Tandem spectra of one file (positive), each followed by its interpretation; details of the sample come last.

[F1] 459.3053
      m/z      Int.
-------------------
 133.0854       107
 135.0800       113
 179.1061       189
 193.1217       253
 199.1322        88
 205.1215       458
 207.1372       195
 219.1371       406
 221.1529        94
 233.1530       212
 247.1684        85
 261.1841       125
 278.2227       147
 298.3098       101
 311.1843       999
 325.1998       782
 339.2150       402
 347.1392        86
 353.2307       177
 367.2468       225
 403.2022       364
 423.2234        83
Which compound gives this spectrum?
Candidate ion formulas, none certain: C23H43N2O7+ (87% of fragment height); C26H44NaO5+ (88% of fragment height). The first would be C23H42N2O7 as [M+H]+. Under C23H43N2O7+: peaks explained: 367.2468 C21H35O5+, 353.2307 C20H33O5+, 339.2150 C19H31O5+, 325.1998 C18H29O5+, 311.1843 C17H27O5+, 298.3098 C19H40NO+, 247.1684 C16H23O2+, 233.1530 C15H21O2+, 221.1529 C14H21O2+, 219.1371 C14H19O2+, 207.1372 C13H19O2+, 205.1215 C13H17O2+, 199.1322 C11H19O3+, 193.1217 C12H17O2+, 179.1061 C11H15O2+, 135.0800 C9H11O+, 133.0854 C6H13O3+. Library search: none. Retention time: 19.2 min.

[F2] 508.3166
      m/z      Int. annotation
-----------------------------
  97.1006        14
 104.1066       999
 109.1007        11
 123.0234        11
 124.9991        36
 153.0903        45 C9H13O2+
 154.0932        21
 155.0099        14
 167.9789        30
 181.0243        11
 184.0725       205 C5H15NO4P+
 240.0975        16
 243.0157        25
 244.0186        13
 259.1682        28
 260.1724        25
 271.0475        14
 272.0474        16
 367.2820       210
 447.2217        50
 452.2654        13
 508.3112       439 precursor
Which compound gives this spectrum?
Ion formula probably C28H47NO5P+. Another ion of the same compound would help confirm this. Confidence 0.58. Retention time: 20.2 min.

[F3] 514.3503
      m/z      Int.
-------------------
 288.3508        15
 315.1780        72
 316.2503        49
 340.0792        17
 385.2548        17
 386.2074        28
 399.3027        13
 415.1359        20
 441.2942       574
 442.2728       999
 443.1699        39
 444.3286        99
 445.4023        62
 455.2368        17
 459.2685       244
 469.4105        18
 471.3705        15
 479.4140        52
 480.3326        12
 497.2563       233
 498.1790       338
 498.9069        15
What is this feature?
Ion formula probably C31H48NO5+. This scan alone may not settle the call. Much of the strong signal is not assigned to this ion. Retention time: 20.6 min.

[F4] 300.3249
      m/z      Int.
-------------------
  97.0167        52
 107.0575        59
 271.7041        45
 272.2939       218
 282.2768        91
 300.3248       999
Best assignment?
Ion formula probably C19H42NO+. Retention time: 20.4 min.

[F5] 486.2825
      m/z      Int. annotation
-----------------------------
 297.1802        26
 298.1309        41
 315.2238        11
 326.2920        16
 332.3588        18
 337.2008       264 C19H29O5+
 338.2080       999 C19H30O5+•
 353.1945        70 C19H29O6+
 354.2014       117 C19H30O6+•
 360.1633        13
 425.2234        13
 430.2214        10
 443.2173       149
 450.2660        18
 467.3289        12
 468.3126        25
 469.2673        18
Annotation?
Ion formula probably C28H40NO6+. This scan alone may not settle the call. Confidence 0.75. Retention time: 20.4 min.

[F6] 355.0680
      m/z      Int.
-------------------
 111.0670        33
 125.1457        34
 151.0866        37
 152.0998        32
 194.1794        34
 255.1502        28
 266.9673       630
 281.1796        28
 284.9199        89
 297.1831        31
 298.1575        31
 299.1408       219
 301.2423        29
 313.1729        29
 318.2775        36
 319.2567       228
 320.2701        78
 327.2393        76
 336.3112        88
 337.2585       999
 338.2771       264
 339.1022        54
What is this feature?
Likely siloxane background ion. This scan alone may not settle the call. Confidence 0.93. Retention time: 20.7 min.

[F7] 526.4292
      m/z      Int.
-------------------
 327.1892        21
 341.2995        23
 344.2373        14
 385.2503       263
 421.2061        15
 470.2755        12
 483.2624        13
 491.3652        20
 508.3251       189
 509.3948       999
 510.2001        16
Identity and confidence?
Ion formula C27H60NO8+; adduct and structure open. This scan alone may not settle the call. Retention time: 18.9 min.

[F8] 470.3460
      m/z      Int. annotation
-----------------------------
 155.0697         8
 226.2520         6
 244.2627         9
 270.1333        65 C13H20NO5+
 270.2780       445 C17H36NO+
 288.1432        86 C13H22NO6+
 288.2882        26 C17H38NO2+
 298.3091         8
 316.3194         9
 452.3348       227 C26H46NO5+ loss of H2O
 470.3451       999 precursor
Which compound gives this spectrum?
Ion formula probably C26H48NO6+. This scan alone may not settle the call. Confidence 0.70. Retention time: 20.5 min.

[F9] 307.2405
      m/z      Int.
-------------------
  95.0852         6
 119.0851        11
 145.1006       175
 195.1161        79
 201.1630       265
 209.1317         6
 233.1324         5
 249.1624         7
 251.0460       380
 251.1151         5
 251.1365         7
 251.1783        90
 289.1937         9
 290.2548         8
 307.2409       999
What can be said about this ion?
Precursor loses C4H8 to 251.1783. Fragments with one fitting formula: 145.1006 C11H13+. No confident formula. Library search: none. Retention time: 20.7 min.

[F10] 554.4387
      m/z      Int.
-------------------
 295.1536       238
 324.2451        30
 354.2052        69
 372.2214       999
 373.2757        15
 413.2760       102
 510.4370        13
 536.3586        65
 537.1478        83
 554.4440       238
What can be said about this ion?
Ion formula C32H60NO6+; adduct and structure open. This scan alone may not settle the call. Much of the strong signal is not assigned to this ion. Retention time: 19.9 min.

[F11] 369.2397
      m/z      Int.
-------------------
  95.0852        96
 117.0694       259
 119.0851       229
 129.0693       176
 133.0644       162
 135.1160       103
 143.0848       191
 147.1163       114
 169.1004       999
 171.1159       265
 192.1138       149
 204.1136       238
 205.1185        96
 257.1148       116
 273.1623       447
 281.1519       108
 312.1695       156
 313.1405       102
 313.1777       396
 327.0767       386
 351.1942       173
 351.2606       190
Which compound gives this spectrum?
Precursor loses C4H8 to 313.1777. Fragments with one fitting formula: 171.1159 C13H15+, 169.1004 C13H13+, 147.1163 C11H15+, 143.0848 C11H11+, 135.1160 C10H15+, 129.0693 C10H9+, 119.0851 C9H11+, 117.0694 C9H9+, 95.0852 C7H11+. Candidate ion formulas, none certain: C24H33O3+ (77% of fragment height). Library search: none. Retention time: 20.8 min.

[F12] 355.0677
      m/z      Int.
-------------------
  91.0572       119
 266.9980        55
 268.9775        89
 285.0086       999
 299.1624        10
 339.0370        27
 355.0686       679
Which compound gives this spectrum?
Likely siloxane background ion. Confidence 0.95. Retention time: 19.6 min.

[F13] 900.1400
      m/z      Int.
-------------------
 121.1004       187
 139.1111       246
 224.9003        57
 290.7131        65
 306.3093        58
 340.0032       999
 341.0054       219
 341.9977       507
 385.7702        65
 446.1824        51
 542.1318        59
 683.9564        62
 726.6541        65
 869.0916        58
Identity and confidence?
Fragments with one fitting formula: 139.1111 C9H15O+, 121.1004 C9H13+. No confident formula. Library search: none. Retention time: 19.1 min.

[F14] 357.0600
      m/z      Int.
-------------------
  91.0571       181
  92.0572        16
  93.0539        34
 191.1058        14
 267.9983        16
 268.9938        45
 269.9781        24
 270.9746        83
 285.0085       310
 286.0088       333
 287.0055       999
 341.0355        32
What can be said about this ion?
Likely inorganic or metal-containing ion. This scan alone may not settle the call. Confidence 0.78. Retention time: 19.7 min.

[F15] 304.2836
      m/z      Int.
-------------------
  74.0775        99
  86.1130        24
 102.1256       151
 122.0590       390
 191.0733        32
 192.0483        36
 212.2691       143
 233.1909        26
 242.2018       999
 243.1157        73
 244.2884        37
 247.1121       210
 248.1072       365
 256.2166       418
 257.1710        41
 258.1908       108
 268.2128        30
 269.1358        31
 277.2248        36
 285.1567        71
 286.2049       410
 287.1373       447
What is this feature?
Ion formula C17H38NO3+; adduct and structure open. This scan alone may not settle the call. Much of the strong signal is not assigned to this ion. Retention time: 19.3 min.

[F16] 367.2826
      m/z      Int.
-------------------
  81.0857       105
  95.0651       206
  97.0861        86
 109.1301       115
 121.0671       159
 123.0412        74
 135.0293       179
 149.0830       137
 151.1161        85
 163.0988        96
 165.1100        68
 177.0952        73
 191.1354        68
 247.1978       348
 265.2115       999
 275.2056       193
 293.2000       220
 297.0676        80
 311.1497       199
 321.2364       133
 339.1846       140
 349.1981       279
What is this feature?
Ion formula probably C22H39O4+. This scan alone may not settle the call. Much of the strong signal is not assigned to this ion. Retention time: 18.7 min.

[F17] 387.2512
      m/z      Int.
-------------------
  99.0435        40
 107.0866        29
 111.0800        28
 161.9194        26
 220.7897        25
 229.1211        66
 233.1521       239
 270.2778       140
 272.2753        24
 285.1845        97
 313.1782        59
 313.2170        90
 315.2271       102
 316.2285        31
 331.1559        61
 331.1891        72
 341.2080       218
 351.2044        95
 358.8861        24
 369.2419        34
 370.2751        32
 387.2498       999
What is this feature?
Ion formula probably C24H35O4+. Retention time: 19.0 min.

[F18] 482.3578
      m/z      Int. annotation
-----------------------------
 104.1066       999 C5H14NO+
 124.9994        44 C2H6O4P+
 184.0726       211 C5H15NO4P+
 482.3579       167 precursor
Which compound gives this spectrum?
Probably LPC O-16:0, C24H52NO6P, as [M+H]+. Confidence 0.84. Retention time: 19.6 min.

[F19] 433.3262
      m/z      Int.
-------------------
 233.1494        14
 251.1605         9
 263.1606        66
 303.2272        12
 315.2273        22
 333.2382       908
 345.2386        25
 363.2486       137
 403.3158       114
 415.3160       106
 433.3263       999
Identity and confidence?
Precursor loses H2O to 415.3160, CH2O to 403.3158. Candidate ion formulas, none certain: C25H46NaO4+ (100% of fragment height); C22H45N2O6+ (82% of fragment height). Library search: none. Retention time: 19.0 min.

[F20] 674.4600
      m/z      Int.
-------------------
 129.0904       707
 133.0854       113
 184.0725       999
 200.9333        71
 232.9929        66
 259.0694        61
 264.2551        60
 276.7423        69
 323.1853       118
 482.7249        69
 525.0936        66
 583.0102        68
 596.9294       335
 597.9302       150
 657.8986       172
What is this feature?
Fragments with one fitting formula: 133.0854 C6H13O3+, 129.0904 C7H13O2+. No confident formula. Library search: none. Retention time: 19.2 min.

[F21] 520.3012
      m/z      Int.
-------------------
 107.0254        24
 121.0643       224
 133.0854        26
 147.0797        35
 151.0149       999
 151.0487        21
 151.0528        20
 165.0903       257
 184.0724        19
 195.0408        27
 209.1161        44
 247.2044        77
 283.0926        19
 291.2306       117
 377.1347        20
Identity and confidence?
Candidate ion formulas, none certain: C25H47NO8P+ (93% of fragment height). Under C25H47NO8P+: main product ions: 291.2306 C19H31O2+, 247.2044 C17H27O+, 209.1161 C12H17O3+, 165.0903 C10H13O2+, 151.0149 C4H8O4P+, 121.0643 C8H9O+. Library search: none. Retention time: 18.5 min.

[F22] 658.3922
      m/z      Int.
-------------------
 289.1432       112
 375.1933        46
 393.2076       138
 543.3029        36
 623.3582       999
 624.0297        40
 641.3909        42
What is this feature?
Ion formula C37H56NO9+; adduct and structure open. This scan alone may not settle the call. Retention time: 18.6 min.

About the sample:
Source: Homo sapiens
Mass spectrometer: LTQ Orbitrap Velos
Preparation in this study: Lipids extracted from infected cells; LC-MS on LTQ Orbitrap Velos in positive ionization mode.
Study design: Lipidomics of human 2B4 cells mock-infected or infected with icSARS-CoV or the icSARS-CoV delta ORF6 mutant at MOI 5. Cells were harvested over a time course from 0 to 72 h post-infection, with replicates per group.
Material: cells
Treatment: icSARS-CoV delta ORF6 mutant infection
Dose: MOI 5
Strain: 2B4
Time: 60 h post-infection
Method: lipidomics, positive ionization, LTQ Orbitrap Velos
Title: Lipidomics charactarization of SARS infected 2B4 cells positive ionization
Keywords: proteomics
